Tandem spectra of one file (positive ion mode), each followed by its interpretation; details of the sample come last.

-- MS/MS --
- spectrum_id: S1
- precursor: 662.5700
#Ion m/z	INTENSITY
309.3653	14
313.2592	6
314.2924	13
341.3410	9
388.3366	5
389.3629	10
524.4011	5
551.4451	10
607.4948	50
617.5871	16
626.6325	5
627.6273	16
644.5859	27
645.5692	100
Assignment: Tentative composition C41H76NO5+. RT = 57.8 min

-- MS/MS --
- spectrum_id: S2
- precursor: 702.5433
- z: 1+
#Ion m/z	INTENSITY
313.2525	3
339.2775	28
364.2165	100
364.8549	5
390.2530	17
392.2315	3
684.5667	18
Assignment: Tentative composition C39H77NO7P+. Class: Glycerophospholipids. This scan alone may not settle the call. Estimated probability 0.80. RT = 57.9 min.
Annotated peaks: 364.2165: C21H33O3P+•

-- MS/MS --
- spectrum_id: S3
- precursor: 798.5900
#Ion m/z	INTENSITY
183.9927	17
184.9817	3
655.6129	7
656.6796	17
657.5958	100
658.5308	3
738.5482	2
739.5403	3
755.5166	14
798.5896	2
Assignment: Tentative composition C45H83NO8P+. What was isolated is the M+2 isotope of that ion. RT = 57.9 min

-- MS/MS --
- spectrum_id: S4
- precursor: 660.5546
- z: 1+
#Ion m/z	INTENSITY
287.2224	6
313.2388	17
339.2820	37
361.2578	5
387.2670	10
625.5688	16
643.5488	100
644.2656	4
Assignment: Tentative composition C41H74NO5+. This scan alone may not settle the call. RT = 57.9 min

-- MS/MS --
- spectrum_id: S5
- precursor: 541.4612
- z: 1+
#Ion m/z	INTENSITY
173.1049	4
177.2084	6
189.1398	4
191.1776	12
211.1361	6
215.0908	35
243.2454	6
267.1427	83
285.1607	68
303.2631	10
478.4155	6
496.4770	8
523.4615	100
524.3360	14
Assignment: The ion is C36H61O3+. This scan alone may not settle the call. Some main peaks are unassigned, so the spectrum may be mixed. RT = 57.9 min

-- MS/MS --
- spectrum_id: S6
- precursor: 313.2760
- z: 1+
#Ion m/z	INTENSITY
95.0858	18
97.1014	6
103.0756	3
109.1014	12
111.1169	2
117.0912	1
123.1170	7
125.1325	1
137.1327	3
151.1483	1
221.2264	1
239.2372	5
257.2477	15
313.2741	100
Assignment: By mass alone: 111.1169 C8H15+, 109.1014 C8H13+, 103.0756 C5H11O2+, 97.1014 C7H13+, 95.0858 C7H11+. No confident formula. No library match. RT = 58.0 min

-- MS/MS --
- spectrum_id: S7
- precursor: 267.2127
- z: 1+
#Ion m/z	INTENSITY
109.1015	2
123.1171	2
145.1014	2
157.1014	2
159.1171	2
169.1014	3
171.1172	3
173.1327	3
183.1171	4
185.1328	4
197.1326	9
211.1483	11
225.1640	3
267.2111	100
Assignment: By mass alone: 173.1327 C13H17+, 171.1172 C13H15+, 169.1014 C13H13+, 159.1171 C12H15+, 157.1014 C12H13+, 145.1014 C11H13+, 123.1171 C9H15+, 109.1015 C8H13+. No confident formula. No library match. RT = 58.0 min

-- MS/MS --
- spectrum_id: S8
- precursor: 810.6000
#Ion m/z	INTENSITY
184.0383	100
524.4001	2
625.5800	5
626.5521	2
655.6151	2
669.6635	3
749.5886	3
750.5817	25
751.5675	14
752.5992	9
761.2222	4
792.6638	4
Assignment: Tentative composition C46H85NO8P+. RT = 58.2 min

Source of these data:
Organism: Mus musculus
MS platform: LTQ Orbitrap Velos
Material: lung
Method: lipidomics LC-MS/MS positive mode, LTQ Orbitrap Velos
Time: 2 days
Dataset: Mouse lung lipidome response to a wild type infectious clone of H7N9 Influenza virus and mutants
Tags: omics, lipidomics, H7N9
